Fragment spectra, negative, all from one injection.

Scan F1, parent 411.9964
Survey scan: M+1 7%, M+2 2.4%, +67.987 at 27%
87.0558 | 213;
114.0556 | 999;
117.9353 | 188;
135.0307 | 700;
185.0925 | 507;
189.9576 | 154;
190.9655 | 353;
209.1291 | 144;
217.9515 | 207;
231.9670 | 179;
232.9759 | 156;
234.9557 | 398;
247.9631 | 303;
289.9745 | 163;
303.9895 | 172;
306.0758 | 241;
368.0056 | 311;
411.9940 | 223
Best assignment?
Neutral losses: CO2 to 368.0056. No formula scored well. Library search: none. Observed at 4.2 min. Energy setting: 35.

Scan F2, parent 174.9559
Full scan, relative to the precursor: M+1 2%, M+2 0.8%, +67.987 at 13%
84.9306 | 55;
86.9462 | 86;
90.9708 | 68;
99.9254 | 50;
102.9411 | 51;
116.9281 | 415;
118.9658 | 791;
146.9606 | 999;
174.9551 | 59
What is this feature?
Reads as calcium adduct ion (CaC3H3O6-). Observed at 4.2 min. Energy setting: 35.

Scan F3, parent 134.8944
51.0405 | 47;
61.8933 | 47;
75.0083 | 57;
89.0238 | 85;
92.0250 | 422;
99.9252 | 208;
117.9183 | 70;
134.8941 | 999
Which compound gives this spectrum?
No formula scored well. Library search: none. The spectrum may be mixed. Observed at 4.2 min. Energy setting: 35.

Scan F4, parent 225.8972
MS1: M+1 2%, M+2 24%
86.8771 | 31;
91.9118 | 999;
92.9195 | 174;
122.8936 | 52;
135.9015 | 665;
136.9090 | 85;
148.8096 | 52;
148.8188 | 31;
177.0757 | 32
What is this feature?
Likely inorganic or metal-containing ion. Observed at 4.2 min. Energy setting: 35.

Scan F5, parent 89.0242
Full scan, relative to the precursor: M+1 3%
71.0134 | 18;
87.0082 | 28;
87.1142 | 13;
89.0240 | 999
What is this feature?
The ion is C3H5O3-. This scan alone may not settle the call. Observed at 4.2 min. Energy setting: 35.

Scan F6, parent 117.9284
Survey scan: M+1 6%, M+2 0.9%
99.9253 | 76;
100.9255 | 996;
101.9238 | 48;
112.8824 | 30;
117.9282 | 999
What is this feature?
Likely inorganic or metal-containing ion. This scan alone may not settle the call. Observed at 4.2 min. Energy setting: 35.

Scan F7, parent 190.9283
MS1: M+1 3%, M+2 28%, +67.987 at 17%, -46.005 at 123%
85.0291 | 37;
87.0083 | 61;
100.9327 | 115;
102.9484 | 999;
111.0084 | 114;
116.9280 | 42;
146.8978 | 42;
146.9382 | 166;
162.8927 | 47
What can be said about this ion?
Likely inorganic or metal-containing ion. Observed at 4.2 min. Energy setting: 35.

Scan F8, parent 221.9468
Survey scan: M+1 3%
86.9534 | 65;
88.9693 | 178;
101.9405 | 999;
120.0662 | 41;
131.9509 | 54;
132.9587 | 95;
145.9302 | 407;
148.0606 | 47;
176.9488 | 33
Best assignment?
Likely inorganic or metal-containing ion. Observed at 4.2 min. Energy setting: 35.

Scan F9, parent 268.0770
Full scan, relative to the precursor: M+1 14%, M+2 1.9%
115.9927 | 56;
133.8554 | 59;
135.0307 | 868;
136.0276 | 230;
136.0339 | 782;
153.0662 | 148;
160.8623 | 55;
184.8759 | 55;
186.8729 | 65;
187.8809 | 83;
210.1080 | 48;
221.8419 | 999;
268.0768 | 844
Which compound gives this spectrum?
The ion is C10H11N4O5-. What was isolated is the M+1 isotope of that ion. Observed at 4.2 min. Energy setting: 35.

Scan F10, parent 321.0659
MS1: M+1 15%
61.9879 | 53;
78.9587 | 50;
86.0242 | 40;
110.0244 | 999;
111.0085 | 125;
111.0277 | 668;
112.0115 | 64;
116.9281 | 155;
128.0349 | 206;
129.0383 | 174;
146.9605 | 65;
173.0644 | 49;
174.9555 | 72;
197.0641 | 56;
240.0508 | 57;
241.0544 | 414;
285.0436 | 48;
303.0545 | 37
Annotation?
The ion is C11H14NO10-. What was isolated is the M+1 isotope of that ion. Observed at 4.2 min. Energy setting: 35.

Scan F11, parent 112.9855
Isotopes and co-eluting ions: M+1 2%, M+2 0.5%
54.9116 | 62;
68.9954 | 999 (CF3-);
84.9902 | 143 (CF3O-);
112.9850 | 69 (C2F3O2- precursor)
Best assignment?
Tentatively Trifluoroacetic acid, O=C(O)C(F)(F)F (C2HF3O2, [M-H]-). Observed at 4.2 min. Energy setting: 35.
Structure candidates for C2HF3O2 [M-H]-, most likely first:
  Trifluoroacetic acid, O=C(O)C(F)(F)F: 0.60
  2,2-difluoro-2-hydroxyacetyl fluoride, O=C(F)C(O)(F)F: 0.12
  other: 0.28

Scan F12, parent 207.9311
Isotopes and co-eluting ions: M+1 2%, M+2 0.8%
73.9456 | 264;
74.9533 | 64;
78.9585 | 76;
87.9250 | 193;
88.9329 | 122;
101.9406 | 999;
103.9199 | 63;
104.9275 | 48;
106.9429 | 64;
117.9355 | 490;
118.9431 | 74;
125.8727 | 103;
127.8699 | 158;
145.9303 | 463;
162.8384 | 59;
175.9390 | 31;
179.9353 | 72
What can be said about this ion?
Likely inorganic or metal-containing ion. Observed at 4.3 min. Energy setting: 35.

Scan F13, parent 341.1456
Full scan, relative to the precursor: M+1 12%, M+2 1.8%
55.9357 | 91;
78.9585 | 173;
85.0085 | 96;
89.0238 | 140 (C3H5O3-);
96.9691 | 281;
98.9733 | 127;
101.0240 | 188 (C4H5O3-);
102.9331 | 134;
207.8426 | 91;
244.8483 | 112;
271.3403 | 96;
295.1391 | 999 (C12H23O8-)
What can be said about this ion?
Ion formula probably C13H25O10-. Observed at 4.3 min. Energy setting: 35.

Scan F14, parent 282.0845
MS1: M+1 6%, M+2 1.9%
107.0361 | 34;
108.0199 | 72 (C4H2N3O-);
133.0150 | 223;
150.0416 | 999 (C5H4N5O- from *n1cnc2c(=O)[nH]c(N)nc21);
191.9186 | 45;
209.8360 | 35;
214.0487 | 37;
282.0838 | 210 (C10H12N5O5- precursor)
Annotation?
[M-H]- of C10H13N5O5, probably Guanosine, Nc1nc2c(ncn2C2OC(CO)C(O)C2O)c(=O)[nH]1. Observed at 4.3 min. Energy setting: 35.
Structure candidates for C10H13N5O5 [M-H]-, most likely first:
  Guanosine, Nc1nc2c(ncn2C2OC(CO)C(O)C2O)c(=O)[nH]1: 0.82
  other: 0.18

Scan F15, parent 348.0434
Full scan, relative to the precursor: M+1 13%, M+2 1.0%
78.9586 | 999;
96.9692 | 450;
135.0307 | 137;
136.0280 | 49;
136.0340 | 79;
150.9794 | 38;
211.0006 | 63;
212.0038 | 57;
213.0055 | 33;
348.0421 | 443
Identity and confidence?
[M-H]- of C10H13N4O8P, probably Inosine-5'-monophosphate, O=c1nc[nH]c2c1ncn2C1OC(COP(=O)(O)O)C(O)C1O. What was isolated is the M+1 isotope of that ion. Observed at 4.3 min. Energy setting: 35.

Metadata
Sample origin: Homo sapiens
Instrument: Thermo Fusion Tribrid Orbitrap
Preparation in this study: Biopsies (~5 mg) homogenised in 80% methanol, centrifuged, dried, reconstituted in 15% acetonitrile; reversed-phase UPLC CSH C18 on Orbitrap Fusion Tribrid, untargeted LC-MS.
Treatment: after FMT-AID
Material: colon biopsy
Clinical group: ulcerative colitis
Run details: factor: Post-FMT; sample source: Biopsy
Study: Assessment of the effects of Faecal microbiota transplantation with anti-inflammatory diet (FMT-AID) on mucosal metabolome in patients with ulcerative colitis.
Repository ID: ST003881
